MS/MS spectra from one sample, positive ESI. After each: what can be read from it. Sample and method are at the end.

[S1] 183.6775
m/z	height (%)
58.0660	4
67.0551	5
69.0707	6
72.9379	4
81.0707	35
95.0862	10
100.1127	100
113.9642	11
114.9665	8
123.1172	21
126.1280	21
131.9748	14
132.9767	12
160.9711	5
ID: No confident formula. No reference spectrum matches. It comes off at 1.5 min.

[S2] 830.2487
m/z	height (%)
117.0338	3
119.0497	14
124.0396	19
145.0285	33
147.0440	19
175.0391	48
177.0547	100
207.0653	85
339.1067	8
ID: Ion formula probably C39H44NO19+. It comes off at 1.6 min.
Peak assignments: 119.0497 C8H7O+ | 124.0396 C6H6NO2+ | 145.0285 C9H5O2+ | 147.0440 C9H7O2+ | 175.0391 C10H7O3+ | 177.0547 C10H9O3+ | 207.0653 C11H11O4+ | 339.1067 C16H19O8+

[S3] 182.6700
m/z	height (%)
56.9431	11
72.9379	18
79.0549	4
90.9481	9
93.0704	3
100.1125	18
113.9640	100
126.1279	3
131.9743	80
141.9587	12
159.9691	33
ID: Likely inorganic or metal-containing ion. It comes off at 1.6 min.

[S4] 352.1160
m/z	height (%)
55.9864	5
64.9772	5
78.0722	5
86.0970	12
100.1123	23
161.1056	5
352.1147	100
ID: C18H19NNaO5+; most likely C18H19NO5 as [M+Na]+. No structure assigned. This ion alone may not settle the call. It comes off at 1.7 min.
Peak assignments: 86.0970 C5H12N+ | 100.1123 C6H14N+ | 352.1147 precursor

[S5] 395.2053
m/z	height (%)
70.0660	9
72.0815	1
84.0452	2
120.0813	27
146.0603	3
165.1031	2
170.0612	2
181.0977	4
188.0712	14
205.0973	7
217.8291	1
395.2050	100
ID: Small ions: 120.0813 C8H10N+, 84.0452 C4H6NO+, 70.0660 C4H8N+. Often a marker: 120.0813 (phenylalanine immonium), 70.0660 (proline immonium); isomers are possible. No confident formula. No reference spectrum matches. It comes off at 1.8 min.

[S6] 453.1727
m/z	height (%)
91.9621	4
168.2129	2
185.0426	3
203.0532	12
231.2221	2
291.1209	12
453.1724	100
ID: Ion formula probably C20H30NaO10+. It comes off at 1.8 min.
Peak assignments: 185.0426 C6H10NaO5+ | 203.0532 C6H12NaO6+ | 291.1209 C14H20NaO5+ (C6H10O5 lost) | 453.1724 precursor

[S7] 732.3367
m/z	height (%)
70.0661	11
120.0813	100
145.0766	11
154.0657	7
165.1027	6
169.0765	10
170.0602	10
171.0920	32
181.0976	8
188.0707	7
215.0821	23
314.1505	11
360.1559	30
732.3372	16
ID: Small ions: 171.0920 C11H11N2+, 165.1027 C9H13N2O+, 145.0766 C9H9N2+, 120.0813 C8H10N+, 70.0661 C4H8N+. Often a marker: 120.0813 (phenylalanine immonium); isomers are possible. No confident formula. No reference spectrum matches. It comes off at 1.9 min.

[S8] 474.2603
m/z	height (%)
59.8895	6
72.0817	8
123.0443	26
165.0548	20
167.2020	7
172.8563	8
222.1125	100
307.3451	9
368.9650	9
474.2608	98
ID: [M+H]+ of C25H35N3O6, probably Di-dihydrocaffeoyl spermidine, O=C(CCc1ccc(O)c(O)c1)NCCCCNCCCNC(=O)CCc1ccc(O)c(O)c1. Class: Phenols. It comes off at 1.9 min.
Structure candidates for C25H35N3O6 [M+H]+, most likely first: Di-dihydrocaffeoyl spermidine, O=C(CCc1ccc(O)c(O)c1)NCCCCNCCCNC(=O)CCc1ccc(O)c(O)c1: 80% | NCCCCN(CCCNC(=O)CCc1ccc(O)c(O)c1)C(=O)CCc1ccc(O)c(O)c1: 6% | NCCCNCCCCN(C(=O)CCc1ccc(O)c(O)c1)C(=O)CCc1ccc(O)c(O)c1: 3% | NCCCN(CCCCNC(=O)CCc1ccc(O)c(O)c1)C(=O)CCc1ccc(O)c(O)c1: 3% | other: 8%
Peak assignments: 72.0817 C4H10N+ | 123.0443 C7H7O2+ (piece *Cc1ccc(O)c(O)c1) | 165.0548 C9H9O3+ (piece *C(=O)CCc1ccc(O)c(O)c1) | 222.1125 C12H16NO3+ (piece *CCCNC(=O)CCc1ccc(O)c(O)c1) | 474.2608 precursor

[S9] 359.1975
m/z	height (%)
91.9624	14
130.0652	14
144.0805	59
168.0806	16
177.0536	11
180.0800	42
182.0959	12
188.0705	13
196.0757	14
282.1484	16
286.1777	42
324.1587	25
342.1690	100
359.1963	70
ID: C20H27N2O4+; most likely C20H26N2O4 as [M+H]+. No structure assigned. It comes off at 1.9 min.
Structure candidates for C20H26N2O4 [M+H]+, most likely first: O=C(O)CCCCCCCC1NC(C(=O)O)Cc2c1[nH]c1ccccc21 (in silico): 17% | other: 83%
Peak assignments: 130.0652 C9H8N+ | 144.0805 C10H10N+ | 168.0806 C12H10N+ (C8H17NO4 lost) | 182.0959 C13H12N+ (C7H15NO4 lost) | 188.0705 C11H10NO2+ (C9H17NO2 lost) | 196.0757 C13H10NO+ (C7H17NO3 lost) | 282.1484 C18H20NO2+ (C2H7NO2 lost) | 324.1587 C20H22NO3+ (H2O + NH3 lost) | 342.1690 C20H24NO4+ (NH3 lost) | 359.1963 precursor

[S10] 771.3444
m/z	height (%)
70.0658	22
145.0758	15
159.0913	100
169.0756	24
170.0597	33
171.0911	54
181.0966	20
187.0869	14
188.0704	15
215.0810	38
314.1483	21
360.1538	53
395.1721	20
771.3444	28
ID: Small ions: 159.0913 C10H11N2+, 145.0758 C9H9N2+, 70.0658 C4H8N+. Often a marker: 159.0913 (tryptophan immonium), 70.0658 (proline immonium); isomers are possible. No confident formula. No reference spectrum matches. It comes off at 1.9 min.

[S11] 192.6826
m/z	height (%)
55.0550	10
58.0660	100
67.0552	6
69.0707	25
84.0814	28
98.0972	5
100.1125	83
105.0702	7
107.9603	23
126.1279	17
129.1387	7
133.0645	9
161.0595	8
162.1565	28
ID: No confident formula. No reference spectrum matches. It comes off at 2.0 min.

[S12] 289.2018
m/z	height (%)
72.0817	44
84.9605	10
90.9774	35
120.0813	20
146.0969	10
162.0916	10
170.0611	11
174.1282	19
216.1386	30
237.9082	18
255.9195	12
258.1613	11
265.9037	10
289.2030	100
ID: Small ions: 174.1282 C12H16N+, 146.0969 C10H12N+, 120.0813 C8H10N+, 72.0817 C4H10N+. Often a marker: 120.0813 (phenylalanine immonium); isomers are possible. No confident formula. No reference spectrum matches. It comes off at 2.0 min.

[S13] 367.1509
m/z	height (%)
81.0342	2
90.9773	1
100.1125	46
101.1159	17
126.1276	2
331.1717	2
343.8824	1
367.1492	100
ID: Ion formula probably C17H23N2O7+. The call may need more than this one scan. It comes off at 2.0 min.
Peak assignments: 81.0342 C5H5O+ | 100.1125 C6H14N+ | 367.1492 precursor

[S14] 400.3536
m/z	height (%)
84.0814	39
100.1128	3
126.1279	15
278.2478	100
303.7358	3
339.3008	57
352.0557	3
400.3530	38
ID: Small ions: 126.1279 C8H16N+, 84.0814 C5H10N+. Often a marker: 84.0814 (lysine or pipecolate immonium); isomers are possible. No confident formula. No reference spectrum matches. It comes off at 2.0 min.

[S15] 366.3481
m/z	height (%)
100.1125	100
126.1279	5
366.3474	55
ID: Ranked ion formulas (unconfirmed): C22H44N3O+ (score 0.83, explains 95%). Top candidate: [M+H]+ of C22H43N3O. Under C22H44N3O+: main product ions: 126.1279 C8H16N+, 100.1125 C6H14N+. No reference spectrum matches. It comes off at 2.0 min.

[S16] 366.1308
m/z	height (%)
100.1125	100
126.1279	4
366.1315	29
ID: Tentatively n-feruloyl-3-methoxytyramine, COc1cc(C=CC(=O)NCCc2ccc(O)c(OC)c2)ccc1O (C19H21NO5, [M+Na]+). Class: Cinnamic acids and derivatives. This ion alone may not settle the call. It comes off at 2.0 min.
Peak assignments: 100.1125 C6H14N+ | 366.1315 precursor

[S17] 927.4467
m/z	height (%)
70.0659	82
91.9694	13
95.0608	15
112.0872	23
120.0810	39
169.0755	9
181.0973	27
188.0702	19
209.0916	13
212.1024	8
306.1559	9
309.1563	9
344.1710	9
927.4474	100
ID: Ion formula probably C45H59N12O10+. It comes off at 2.0 min.
Peak assignments: 70.0659 C4H8N+ | 95.0608 C5H7N2+ | 112.0872 C5H10N3+ | 120.0810 C8H10N+ | 169.0755 C11H9N2+ | 181.0973 C9H13N2O2+ | 188.0702 C11H10NO2+ | 209.0916 C10H13N2O3+ | 927.4474 precursor

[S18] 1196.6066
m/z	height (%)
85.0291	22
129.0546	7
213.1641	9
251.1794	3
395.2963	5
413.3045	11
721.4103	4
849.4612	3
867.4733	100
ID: C56H94NO26+; most likely C56H90O26 as [M+NH4]+. No structure assigned. Class: Steroids and steroid derivatives. It comes off at 2.1 min.
Peak assignments: 85.0291 C4H5O2+ | 129.0546 C6H9O3+ | 213.1641 C16H21+ | 395.2963 C27H39O2+ | 413.3045 C27H41O3+ | 867.4733 C45H71O16+

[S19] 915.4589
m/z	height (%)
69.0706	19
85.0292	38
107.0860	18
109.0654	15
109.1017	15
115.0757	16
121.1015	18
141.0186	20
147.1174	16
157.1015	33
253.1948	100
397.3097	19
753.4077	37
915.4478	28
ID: Ion formula probably C45H71O19+. It comes off at 2.1 min.
Peak assignments: 69.0706 C5H9+ | 85.0292 C4H5O2+ | 107.0860 C8H11+ | 109.0654 C7H9O+ | 109.1017 C8H13+ | 115.0757 C6H11O2+ | 121.1015 C9H13+ | 141.0186 C6H5O4+ | 147.1174 C11H15+ | 157.1015 C12H13+ | 253.1948 C19H25+ | 397.3097 C27H41O2+ | 753.4077 C39H61O14+ (C6H10O5 lost)

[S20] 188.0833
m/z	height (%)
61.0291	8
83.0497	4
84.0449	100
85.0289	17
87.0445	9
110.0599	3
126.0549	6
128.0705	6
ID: Small ions: 84.0449 C4H6NO+. Often a marker: 84.0449 (glutamate or glutamine fragment); isomers are possible. Ranked ion formulas (unconfirmed): C8H15NO2P+ (score 0.44, explains 97%); C7H11FN3O2+ (score 0.17, explains 100%). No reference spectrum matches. It comes off at 2.2 min.

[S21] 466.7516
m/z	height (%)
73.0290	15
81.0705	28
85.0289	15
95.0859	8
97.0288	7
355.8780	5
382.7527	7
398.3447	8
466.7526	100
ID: Small ions: 97.0288 C5H5O2+, 95.0859 C7H11+, 85.0289 C4H5O2+, 81.0705 C6H9+, 73.0290 C3H5O2+. No confident formula. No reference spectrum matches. It comes off at 2.3 min.

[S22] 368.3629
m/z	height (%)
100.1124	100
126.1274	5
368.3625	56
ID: C22H46N3O+; most likely C22H45N3O as [M+H]+. No structure assigned. It comes off at 2.3 min.
Structure candidates for C22H45N3O [M+H]+, most likely first: C=CCCCCCCCC(=O)N(CCCCN(C)C)CCCCN(C)C (in silico): 20% | other: 80%
Peak assignments: 100.1124 C6H14N+ | 126.1274 C8H16N+ | 368.3625 precursor

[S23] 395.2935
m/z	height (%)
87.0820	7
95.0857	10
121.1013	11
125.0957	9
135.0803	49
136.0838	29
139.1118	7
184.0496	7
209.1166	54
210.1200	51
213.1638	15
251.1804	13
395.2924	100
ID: Small ions: 121.1013 C9H13+, 95.0857 C7H11+. No confident formula. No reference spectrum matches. It comes off at 2.5 min.

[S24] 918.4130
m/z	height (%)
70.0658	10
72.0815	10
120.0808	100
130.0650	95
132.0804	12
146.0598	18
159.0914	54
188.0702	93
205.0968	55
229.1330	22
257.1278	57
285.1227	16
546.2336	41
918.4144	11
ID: C48H56N9O10+; most likely C48H55N9O10 as [M+H]+. No structure assigned. It comes off at 2.6 min.
Peak assignments: 70.0658 C4H8N+ | 72.0815 C4H10N+ | 120.0808 C8H10N+ | 130.0650 C9H8N+ | 132.0804 C9H10N+ | 146.0598 C9H8NO+ | 159.0914 C10H11N2+ | 188.0702 C11H10NO2+ | 205.0968 C11H13N2O2+ | 229.1330 C14H17N2O+ | 918.4144 precursor

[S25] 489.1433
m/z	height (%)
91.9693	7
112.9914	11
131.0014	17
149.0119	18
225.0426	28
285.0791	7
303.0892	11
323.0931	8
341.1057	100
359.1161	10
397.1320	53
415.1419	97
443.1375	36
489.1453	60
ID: Precursor loses CH2O2 to 443.1375, C2H2O3 to 415.1419. No confident formula. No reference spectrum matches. It comes off at 2.8 min.

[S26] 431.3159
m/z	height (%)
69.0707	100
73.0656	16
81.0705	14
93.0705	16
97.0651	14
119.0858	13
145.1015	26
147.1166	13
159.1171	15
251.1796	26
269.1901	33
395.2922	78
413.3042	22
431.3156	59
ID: C27H43O4+; most likely C27H42O4 as [M+H]+. No structure assigned. It comes off at 3.2 min.
Peak assignments: 69.0707 C5H9+ | 73.0656 C4H9O+ | 81.0705 C6H9+ | 93.0705 C7H9+ | 97.0651 C6H9O+ | 119.0858 C9H11+ | 145.1015 C11H13+ | 147.1166 C11H15+ | 159.1171 C12H15+ | 269.1901 C19H25O+ (C8H18O3 lost) | 413.3042 C27H41O3+ (H2O lost) | 431.3156 precursor

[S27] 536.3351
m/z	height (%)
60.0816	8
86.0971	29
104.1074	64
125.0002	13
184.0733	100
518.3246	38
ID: A weak lead: LPC 18:2;O, C26H50NO8P, [M+H]+. It comes off at 3.4 min.
Peak assignments: 60.0816 C3H10N+ | 86.0971 C5H12N+ | 104.1074 C5H14NO+ | 125.0002 C2H6O4P+ | 184.0733 C5H15NO4P+ | 518.3246 C26H49NO7P+ (H2O lost)

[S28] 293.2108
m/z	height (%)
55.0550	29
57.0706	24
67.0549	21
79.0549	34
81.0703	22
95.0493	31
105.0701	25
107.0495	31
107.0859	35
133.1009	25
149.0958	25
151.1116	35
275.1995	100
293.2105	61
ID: The ion is C18H29O3+. It comes off at 3.4 min.
Peak assignments: 55.0550 C4H7+ | 57.0706 C4H9+ | 67.0549 C5H7+ | 79.0549 C6H7+ | 81.0703 C6H9+ | 95.0493 C6H7O+ (C12H22O2 lost) | 105.0701 C8H9+ (C10H20O3 lost) | 107.0495 C7H7O+ (C11H22O2 lost) | 107.0859 C8H11+ (C10H18O3 lost) | 133.1009 C10H13+ (C8H16O3 lost) | 149.0958 C10H13O+ (C8H16O2 lost) | 151.1116 C10H15O+ (C8H14O2 lost) | 293.2105 precursor

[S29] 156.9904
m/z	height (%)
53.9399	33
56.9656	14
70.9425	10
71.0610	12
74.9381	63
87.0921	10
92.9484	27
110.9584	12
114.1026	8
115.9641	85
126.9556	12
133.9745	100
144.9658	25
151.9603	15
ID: Likely inorganic or metal-containing ion. It comes off at 4.5 min.

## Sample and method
Sample origin: Solanum tuberosum
Instrument: Orbitrap
Study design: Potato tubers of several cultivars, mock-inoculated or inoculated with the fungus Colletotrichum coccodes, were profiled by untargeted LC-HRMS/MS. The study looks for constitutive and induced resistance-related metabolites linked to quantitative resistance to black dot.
Material: tuber skin (periderm)
Extract: methanol with 1% acetic acid
Tags: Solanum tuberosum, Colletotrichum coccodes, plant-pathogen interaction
